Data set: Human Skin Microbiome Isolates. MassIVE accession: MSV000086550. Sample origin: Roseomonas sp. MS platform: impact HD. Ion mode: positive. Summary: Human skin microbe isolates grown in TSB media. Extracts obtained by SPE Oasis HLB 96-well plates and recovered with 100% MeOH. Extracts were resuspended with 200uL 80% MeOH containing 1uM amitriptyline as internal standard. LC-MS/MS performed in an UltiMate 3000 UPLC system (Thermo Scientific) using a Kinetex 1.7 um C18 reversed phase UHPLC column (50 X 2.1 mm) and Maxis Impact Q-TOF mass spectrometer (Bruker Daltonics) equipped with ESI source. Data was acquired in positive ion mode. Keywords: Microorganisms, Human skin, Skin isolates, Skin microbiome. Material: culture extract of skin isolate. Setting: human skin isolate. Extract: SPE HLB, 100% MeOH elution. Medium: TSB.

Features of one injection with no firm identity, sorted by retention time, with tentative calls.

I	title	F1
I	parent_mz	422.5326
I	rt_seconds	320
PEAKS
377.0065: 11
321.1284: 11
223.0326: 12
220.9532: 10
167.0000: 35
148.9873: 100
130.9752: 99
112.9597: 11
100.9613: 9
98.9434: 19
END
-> Likely inorganic or metal-containing ion.

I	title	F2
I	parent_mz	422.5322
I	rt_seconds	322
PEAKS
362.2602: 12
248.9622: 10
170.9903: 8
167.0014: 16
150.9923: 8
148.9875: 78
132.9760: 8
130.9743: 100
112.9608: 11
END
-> Likely inorganic or metal-containing ion.

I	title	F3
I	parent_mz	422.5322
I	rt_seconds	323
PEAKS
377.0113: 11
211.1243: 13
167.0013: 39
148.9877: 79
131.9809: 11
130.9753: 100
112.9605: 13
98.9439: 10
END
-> Likely inorganic or metal-containing ion.

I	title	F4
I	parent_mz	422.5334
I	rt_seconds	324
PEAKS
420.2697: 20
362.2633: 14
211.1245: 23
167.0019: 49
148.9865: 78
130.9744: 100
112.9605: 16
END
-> Likely inorganic or metal-containing ion.

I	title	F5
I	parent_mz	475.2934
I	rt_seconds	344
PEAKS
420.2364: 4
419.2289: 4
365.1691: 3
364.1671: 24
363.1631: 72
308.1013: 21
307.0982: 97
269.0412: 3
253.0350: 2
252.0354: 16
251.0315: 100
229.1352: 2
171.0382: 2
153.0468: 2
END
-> Ion formula probably C26H35N8O+. This ion alone may not settle the call. Some main peaks are unassigned, so the spectrum may be mixed.

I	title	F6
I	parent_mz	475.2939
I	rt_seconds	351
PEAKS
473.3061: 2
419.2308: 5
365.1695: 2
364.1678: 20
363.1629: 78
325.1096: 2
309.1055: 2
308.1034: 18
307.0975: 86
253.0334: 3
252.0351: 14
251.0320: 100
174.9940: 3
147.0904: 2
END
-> Ion formula probably C26H35N8O+. This ion alone may not settle the call. Some main peaks are unassigned, so the spectrum may be mixed.

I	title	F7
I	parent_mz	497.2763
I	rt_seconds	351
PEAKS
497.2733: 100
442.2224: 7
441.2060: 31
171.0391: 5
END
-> Ion formula probably C27H37N4O5+. This scan alone may not settle the call.

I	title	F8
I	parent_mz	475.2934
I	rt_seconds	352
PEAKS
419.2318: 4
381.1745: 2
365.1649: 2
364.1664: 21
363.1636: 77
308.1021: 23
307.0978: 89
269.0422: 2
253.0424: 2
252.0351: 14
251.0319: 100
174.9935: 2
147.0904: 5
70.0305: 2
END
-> Ion formula probably C26H35N8O+. This ion alone may not settle the call. Some main peaks are unassigned, so the spectrum may be mixed.

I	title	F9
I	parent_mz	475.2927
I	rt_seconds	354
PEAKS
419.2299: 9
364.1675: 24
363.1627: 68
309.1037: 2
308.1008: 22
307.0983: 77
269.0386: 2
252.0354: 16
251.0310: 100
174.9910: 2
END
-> Ion formula probably C26H35N8O+. This ion alone may not settle the call. Some main peaks are unassigned, so the spectrum may be mixed.

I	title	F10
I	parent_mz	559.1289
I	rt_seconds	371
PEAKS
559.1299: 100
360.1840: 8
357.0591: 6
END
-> Ion formula probably C26H25ClN6NaO3S+. This scan alone may not settle the call.
Candidates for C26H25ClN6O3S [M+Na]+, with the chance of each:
N#CCCN(C1CCCC1)S(=O)(=O)c1ccc(Nc2ncc3c(n2)-c2ccc(Cl)cc2NC(=O)C3)cc1, p=8%
[C-]#[N+]CCN(C1CCCC1)S(=O)(=O)c1ccc(Nc2ncc3c(n2)-c2ccc(Cl)cc2NC(=O)C3)cc1, p=3%
something else, p=89%
Fragment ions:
m/z 357.0591 C22H13O3S+
m/z 360.1840 C23H24N2O2+•
m/z 559.1299 C26H25ClN6NaO3S+ (precursor)

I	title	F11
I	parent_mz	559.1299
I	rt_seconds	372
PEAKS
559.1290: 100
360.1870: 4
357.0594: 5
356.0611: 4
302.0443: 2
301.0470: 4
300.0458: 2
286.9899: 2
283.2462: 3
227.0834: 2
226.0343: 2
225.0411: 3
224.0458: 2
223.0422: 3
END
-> Ion formula probably C26H25ClN6NaO3S+. This scan alone may not settle the call.
Candidates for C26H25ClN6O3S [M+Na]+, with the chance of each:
N#CCCN(C1CCCC1)S(=O)(=O)c1ccc(Nc2ncc3c(n2)-c2ccc(Cl)cc2NC(=O)C3)cc1, p=8%
[C-]#[N+]CCN(C1CCCC1)S(=O)(=O)c1ccc(Nc2ncc3c(n2)-c2ccc(Cl)cc2NC(=O)C3)cc1, p=3%
something else, p=89%
Fragment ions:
m/z 226.0343 C8H5N5NaO2+
m/z 559.1290 C26H25ClN6NaO3S+ (precursor)

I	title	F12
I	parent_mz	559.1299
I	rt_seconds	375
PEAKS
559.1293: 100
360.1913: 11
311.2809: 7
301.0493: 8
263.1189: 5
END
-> Ion formula probably C26H25ClN6NaO3S+. This scan alone may not settle the call.

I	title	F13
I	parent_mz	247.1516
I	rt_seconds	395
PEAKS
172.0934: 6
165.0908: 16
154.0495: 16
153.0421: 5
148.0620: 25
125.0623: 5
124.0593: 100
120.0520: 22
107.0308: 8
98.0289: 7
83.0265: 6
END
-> Unknown.

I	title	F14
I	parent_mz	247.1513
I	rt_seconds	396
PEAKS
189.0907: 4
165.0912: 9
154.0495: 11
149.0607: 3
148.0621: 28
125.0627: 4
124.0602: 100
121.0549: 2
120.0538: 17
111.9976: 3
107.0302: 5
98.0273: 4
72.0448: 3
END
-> No annotation.

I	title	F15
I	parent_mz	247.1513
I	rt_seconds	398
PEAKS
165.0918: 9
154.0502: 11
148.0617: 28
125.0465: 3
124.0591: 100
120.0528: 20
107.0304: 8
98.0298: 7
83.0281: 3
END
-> No annotation.

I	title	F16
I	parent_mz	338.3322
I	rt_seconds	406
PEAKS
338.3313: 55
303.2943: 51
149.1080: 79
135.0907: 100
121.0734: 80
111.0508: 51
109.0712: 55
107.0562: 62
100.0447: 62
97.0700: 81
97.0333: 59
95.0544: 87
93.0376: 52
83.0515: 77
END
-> Neutral losses: H2O + NH3 to 303.2943.

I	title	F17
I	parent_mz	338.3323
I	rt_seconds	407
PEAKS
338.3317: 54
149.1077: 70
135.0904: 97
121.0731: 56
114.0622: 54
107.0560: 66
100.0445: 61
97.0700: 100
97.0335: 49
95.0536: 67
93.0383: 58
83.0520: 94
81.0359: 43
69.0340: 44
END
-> Fragments with one fitting formula: 69.0340 C4H5O+.

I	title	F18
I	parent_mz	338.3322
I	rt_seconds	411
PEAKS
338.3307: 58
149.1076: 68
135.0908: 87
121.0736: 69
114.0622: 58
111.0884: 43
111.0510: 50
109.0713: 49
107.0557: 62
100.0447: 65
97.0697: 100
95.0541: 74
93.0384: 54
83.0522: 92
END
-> Unknown.

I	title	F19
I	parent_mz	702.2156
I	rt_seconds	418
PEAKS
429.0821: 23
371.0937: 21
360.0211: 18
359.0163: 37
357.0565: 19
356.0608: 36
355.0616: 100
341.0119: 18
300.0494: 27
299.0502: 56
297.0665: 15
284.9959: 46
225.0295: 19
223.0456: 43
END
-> Tentative formulas, best first: C32H36N3O15+, score 0.16.

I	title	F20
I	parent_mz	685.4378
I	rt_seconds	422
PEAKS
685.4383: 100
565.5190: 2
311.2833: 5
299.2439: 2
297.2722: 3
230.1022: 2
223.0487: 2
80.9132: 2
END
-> Ion formula probably C37H67O7P2+. This scan alone may not settle the call.

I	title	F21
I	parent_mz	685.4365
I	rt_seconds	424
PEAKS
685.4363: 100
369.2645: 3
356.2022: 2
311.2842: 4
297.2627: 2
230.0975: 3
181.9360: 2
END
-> Ion formula probably C37H67O7P2+. This scan alone may not settle the call.

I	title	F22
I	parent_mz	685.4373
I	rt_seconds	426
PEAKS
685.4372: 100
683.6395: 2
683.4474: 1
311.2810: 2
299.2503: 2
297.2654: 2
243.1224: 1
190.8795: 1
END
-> Ion formula probably C37H67O7P2+. This scan alone may not settle the call.

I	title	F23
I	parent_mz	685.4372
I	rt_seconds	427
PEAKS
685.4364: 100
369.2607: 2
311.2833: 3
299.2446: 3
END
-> Ion formula probably C37H67O7P2+. This scan alone may not settle the call.

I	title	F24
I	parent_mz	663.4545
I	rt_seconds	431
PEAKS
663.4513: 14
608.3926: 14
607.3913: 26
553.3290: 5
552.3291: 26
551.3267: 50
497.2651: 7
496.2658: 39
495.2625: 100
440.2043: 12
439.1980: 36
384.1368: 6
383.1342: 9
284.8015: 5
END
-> Ion formula C42H64O4P+; adduct and structure open. This scan alone may not settle the call.

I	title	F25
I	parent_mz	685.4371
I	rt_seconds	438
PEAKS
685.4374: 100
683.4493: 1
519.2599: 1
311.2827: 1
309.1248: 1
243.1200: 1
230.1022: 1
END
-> Ion formula probably C37H67O7P2+. This scan alone may not settle the call.

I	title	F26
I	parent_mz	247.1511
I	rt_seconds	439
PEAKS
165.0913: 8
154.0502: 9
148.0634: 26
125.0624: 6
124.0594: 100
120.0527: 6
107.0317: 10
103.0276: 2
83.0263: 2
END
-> No annotation.

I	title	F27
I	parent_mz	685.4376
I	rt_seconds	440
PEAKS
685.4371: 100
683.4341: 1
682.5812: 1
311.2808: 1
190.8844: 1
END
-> Ion formula probably C37H67O7P2+. This scan alone may not settle the call.

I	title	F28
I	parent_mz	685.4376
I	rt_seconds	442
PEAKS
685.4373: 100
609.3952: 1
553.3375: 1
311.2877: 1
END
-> Ion formula C42H63NaO4P+; adduct and structure open. This ion alone may not settle the call.

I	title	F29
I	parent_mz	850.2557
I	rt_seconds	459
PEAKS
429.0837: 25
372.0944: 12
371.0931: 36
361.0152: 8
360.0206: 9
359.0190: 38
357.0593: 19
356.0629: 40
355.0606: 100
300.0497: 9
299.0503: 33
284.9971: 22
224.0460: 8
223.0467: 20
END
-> Ion formula probably C42H44NO18+. This ion alone may not settle the call.
Fragment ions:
m/z 223.0467 C10H9NO5+•
m/z 284.9971 C6H7NO12+•
m/z 300.0497 C15H10NO6+
m/z 357.0593 C18H13O8+
m/z 429.0837 C24H15NO7+•
